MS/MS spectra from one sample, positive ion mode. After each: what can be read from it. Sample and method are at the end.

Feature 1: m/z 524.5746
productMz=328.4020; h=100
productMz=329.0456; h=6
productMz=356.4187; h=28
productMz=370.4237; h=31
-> Composition C35H74NO+; not identified further. A better scan would help confirm this. Some main peaks are unassigned, so the spectrum may be mixed. Observed at 71.8 min.

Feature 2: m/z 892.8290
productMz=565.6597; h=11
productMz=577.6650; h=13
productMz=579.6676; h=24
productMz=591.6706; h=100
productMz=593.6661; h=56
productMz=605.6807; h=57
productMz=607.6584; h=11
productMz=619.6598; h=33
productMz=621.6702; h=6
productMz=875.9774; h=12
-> Ion formula probably C56H110NO6+. A better scan would help confirm this. Observed at 71.9 min.

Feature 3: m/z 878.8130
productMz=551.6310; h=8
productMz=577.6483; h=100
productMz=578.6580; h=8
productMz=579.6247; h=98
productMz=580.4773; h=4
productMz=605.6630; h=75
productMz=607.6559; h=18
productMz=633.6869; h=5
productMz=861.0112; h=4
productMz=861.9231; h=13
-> Assigned ions: 633.6869 C44H89O+, 578.6580 C40H84N+. Ion formula probably C55H108NO6+. Observed at 71.9 min.

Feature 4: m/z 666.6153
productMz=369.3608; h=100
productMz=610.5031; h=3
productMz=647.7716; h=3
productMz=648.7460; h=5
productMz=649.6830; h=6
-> Ion formula probably C45H80NO2+. Observed at 71.9 min.

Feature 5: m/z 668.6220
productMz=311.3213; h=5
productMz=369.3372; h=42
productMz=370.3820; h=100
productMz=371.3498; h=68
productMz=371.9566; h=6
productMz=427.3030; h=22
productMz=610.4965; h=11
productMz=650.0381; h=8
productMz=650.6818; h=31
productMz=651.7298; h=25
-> Ion formula probably C45H80NO2+. What was isolated is the M+2 isotope of that ion. Observed at 72.0 min.

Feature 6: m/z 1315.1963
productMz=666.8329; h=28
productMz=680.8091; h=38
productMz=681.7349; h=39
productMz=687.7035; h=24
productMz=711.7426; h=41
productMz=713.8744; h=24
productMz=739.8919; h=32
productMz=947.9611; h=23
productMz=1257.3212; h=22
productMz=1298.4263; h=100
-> Ion formula probably C90H156NO4+. Another ion of the same compound would help confirm this. Some main peaks are unassigned, so the spectrum may be mixed. Observed at 72.0 min.

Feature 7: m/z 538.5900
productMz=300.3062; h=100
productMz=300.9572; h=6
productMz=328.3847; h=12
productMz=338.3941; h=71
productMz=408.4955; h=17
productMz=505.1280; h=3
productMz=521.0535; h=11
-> Ion formula probably C36H76NO+. A better scan would help confirm this. Some main peaks are unassigned, so the spectrum may be mixed. Observed at 72.1 min.

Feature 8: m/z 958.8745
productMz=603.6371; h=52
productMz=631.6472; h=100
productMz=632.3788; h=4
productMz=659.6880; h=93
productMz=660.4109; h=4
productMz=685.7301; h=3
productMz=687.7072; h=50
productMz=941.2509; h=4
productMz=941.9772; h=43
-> Ion formula probably C61H116NO6+. Observed at 72.1 min.

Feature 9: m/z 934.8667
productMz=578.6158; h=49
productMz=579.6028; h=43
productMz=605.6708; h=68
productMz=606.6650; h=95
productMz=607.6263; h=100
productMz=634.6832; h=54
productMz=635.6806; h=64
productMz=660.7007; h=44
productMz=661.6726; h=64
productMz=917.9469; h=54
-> Composition C59H114NO6+; not identified further. Likely class: Glycerolipids. What was isolated is the M+2 isotope of that ion. Observed at 72.2 min.

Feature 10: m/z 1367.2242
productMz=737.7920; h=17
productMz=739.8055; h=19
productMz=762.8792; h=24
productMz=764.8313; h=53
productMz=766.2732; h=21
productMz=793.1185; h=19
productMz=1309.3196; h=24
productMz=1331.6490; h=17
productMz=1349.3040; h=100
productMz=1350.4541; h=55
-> Ion formula probably C94H160NO4+. Another ion of the same compound would help confirm this. Observed at 72.2 min.

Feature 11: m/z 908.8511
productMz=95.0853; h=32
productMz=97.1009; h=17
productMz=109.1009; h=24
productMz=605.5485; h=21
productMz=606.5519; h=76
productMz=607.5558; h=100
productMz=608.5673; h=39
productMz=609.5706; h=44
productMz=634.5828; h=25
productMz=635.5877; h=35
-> Fragments with one fitting formula: 109.1009 C8H13+, 97.1009 C7H13+, 95.0853 C7H11+. Observed at 72.2 min.

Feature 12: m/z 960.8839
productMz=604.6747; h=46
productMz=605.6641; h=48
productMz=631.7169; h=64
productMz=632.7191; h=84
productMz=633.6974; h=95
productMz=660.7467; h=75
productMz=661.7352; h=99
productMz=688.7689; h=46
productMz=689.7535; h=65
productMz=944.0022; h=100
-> Ion formula probably C61H116NO6+. What was isolated is the M+2 isotope of that ion. Observed at 72.3 min.

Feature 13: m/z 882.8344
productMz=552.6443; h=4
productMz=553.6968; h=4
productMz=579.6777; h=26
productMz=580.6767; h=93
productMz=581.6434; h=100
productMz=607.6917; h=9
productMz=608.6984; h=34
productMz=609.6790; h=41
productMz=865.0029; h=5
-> Ion formula probably C55H110NO6+. What was isolated is the M+2 isotope of that ion. Observed at 72.3 min.

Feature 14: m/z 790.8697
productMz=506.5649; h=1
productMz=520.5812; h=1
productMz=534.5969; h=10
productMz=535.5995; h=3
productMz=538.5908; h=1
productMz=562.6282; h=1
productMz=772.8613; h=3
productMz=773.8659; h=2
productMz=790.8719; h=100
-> Precursor loses H2O to 772.8613. Peaks explained: 772.8613 C54H110N+, 562.6282 C39H80N+, 538.5908 C36H76NO+, 534.5969 C37H76N+. Tentatively N,N-dioctadecyloctadecan-1-amine oxide, CCCCCCCCCCCCCCCCCC[N+]([O-])(CCCCCCCCCCCCCCCCCC)CCCCCCCCCCCCCCCCCC or a related isomer (C54H111NO, [M+H]+). Observed at 72.3 min.
Structure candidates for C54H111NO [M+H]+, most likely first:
  0.60 N,N-dioctadecyloctadecan-1-amine oxide, CCCCCCCCCCCCCCCCCC[N+]([O-])(CCCCCCCCCCCCCCCCCC)CCCCCCCCCCCCCCCCCC
  0.40 not listed

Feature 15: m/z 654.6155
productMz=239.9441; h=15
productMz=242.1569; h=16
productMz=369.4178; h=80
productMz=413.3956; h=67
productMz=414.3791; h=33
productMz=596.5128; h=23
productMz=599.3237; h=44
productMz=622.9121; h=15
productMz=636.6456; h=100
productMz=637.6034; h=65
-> Ion formula probably C44H80NO2+. A better scan would help confirm this. Observed at 72.4 min.

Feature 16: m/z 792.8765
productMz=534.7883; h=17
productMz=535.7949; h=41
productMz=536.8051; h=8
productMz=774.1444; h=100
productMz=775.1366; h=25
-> Ion formula probably C54H112NO+. What was isolated is the M+2 isotope of that ion. Observed at 72.4 min.

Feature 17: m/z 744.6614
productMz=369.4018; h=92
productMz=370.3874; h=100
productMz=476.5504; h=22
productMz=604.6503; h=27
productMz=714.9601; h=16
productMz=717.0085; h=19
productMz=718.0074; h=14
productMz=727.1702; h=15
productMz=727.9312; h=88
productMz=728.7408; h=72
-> Ion formula probably C51H86NO2+. A better scan would help confirm this. Observed at 72.4 min.

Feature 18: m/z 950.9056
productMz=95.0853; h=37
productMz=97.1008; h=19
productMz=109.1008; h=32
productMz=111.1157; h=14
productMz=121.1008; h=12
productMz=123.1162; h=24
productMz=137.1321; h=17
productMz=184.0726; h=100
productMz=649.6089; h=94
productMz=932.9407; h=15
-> Fragments with one fitting formula: 137.1321 C10H17+, 123.1162 C9H15+, 109.1008 C8H13+, 97.1008 C7H13+, 95.0853 C7H11+. Observed at 72.5 min.

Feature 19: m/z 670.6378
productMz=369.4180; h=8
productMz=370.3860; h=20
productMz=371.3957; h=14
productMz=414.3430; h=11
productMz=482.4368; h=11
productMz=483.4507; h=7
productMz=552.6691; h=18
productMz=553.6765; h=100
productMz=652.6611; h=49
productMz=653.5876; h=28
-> Likely inorganic or metal-containing ion. A better scan would help confirm this. Observed at 72.6 min.

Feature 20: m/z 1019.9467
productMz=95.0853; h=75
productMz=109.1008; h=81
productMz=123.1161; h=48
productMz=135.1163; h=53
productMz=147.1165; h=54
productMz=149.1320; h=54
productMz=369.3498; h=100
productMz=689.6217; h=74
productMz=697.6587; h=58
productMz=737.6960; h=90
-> Fragments with one fitting formula: 149.1320 C11H17+, 147.1165 C11H15+, 135.1163 C10H15+, 109.1008 C8H13+, 95.0853 C7H11+. Observed at 72.8 min.

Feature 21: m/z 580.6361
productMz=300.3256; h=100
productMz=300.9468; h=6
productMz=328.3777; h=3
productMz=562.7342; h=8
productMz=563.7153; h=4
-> Ion formula probably C39H82NO+. Likely class: Organonitrogen compounds. Observed at 72.8 min.

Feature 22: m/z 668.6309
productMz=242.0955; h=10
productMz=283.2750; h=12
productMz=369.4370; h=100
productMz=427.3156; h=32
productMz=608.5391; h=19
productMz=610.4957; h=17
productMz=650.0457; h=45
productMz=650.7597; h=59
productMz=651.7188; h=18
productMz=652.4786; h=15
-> Ion formula probably C45H82NO2+. A better scan would help confirm this. Observed at 73.0 min.

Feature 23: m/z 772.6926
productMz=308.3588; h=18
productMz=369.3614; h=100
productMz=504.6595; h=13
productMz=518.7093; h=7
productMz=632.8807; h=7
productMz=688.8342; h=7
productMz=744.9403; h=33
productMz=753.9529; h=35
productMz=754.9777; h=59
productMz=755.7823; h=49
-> Ion formula probably C53H90NO2+. A better scan would help confirm this. Observed at 73.0 min.

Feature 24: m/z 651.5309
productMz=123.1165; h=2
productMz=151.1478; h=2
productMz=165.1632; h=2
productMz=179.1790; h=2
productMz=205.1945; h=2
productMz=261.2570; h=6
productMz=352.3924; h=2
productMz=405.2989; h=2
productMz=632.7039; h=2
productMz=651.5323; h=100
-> Peaks explained: 405.2989 C25H41O4+, 261.2570 C19H33+, 205.1945 C15H25+, 179.1790 C13H23+, 165.1632 C12H21+, 151.1478 C11H19+. Ion formula probably C43H71O4+. Observed at 73.0 min.

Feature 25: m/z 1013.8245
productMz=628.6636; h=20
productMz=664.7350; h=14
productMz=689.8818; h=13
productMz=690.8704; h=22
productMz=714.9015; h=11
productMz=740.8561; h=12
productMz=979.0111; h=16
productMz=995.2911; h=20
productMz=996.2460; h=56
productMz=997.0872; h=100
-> Ion formula probably C65H109N2O6+. Another ion of the same compound would help confirm this. Some main peaks are unassigned, so the spectrum may be mixed. Observed at 73.1 min.

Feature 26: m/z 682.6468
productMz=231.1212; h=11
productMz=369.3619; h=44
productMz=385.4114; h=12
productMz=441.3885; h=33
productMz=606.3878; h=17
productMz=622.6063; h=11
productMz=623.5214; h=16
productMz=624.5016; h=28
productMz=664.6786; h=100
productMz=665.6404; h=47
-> Ion formula probably C46H84NO2+. A better scan would help confirm this. Observed at 73.2 min.

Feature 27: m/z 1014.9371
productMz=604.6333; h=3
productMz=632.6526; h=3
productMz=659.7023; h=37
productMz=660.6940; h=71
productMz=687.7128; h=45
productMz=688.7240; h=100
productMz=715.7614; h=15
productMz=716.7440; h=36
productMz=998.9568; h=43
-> Ion formula probably C65H124NO6+. Observed at 73.3 min.

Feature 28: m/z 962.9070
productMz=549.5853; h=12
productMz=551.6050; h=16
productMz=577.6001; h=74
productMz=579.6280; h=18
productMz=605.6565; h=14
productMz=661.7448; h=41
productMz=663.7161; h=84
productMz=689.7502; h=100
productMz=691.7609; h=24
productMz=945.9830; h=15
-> Ion formula probably C61H120NO6+. Observed at 73.3 min.

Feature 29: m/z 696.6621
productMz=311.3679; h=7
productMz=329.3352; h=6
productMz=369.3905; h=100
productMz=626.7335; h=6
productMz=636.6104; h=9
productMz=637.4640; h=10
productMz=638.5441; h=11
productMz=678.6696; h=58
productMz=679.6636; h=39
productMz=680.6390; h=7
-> Ion formula probably C47H86NO2+. A better scan would help confirm this. Observed at 73.5 min.

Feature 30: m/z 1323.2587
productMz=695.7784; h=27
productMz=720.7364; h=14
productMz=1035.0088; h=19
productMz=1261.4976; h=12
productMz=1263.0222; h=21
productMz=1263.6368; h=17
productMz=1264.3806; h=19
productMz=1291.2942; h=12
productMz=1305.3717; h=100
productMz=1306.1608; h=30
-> Ion formula probably C90H164NO4+. Another ion of the same compound would help confirm this. Observed at 73.6 min.

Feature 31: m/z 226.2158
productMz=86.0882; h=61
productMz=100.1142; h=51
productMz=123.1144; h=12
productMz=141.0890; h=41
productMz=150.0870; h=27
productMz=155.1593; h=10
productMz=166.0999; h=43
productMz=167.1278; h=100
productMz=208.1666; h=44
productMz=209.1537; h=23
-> Ion formula probably C14H28NO+. A better scan would help confirm this. Some main peaks are unassigned, so the spectrum may be mixed. Observed at 73.6 min.

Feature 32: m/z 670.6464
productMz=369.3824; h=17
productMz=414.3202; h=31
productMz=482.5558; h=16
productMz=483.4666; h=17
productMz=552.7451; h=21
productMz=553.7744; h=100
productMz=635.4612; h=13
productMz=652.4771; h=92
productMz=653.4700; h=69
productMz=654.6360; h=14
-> Ion formula probably C45H84NO2+. A better scan would help confirm this. Observed at 73.6 min.

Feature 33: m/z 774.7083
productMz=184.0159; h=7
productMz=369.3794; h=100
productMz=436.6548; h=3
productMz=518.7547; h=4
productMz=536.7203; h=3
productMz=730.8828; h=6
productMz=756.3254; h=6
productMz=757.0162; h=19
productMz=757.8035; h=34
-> Ion formula probably C53H92NO2+. A better scan would help confirm this. Observed at 73.6 min.

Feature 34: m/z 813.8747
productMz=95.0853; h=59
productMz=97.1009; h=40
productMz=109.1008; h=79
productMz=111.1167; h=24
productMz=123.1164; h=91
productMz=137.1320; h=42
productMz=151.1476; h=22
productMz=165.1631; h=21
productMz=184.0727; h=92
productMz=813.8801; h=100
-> Fragments with one fitting formula: 137.1320 C10H17+, 123.1164 C9H15+, 109.1008 C8H13+, 97.1009 C7H13+, 95.0853 C7H11+. Observed at 73.7 min.

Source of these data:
Organism or sample type: Homo sapiens
MS platform: LTQ Orbitrap Velos
Preparation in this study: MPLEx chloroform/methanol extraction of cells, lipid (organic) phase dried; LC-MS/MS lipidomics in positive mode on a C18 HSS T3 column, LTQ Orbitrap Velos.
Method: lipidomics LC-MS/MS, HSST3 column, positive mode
Treatment: icMERS-CoV infection
Material: primary lung fibroblasts
Time: 0 h
Project: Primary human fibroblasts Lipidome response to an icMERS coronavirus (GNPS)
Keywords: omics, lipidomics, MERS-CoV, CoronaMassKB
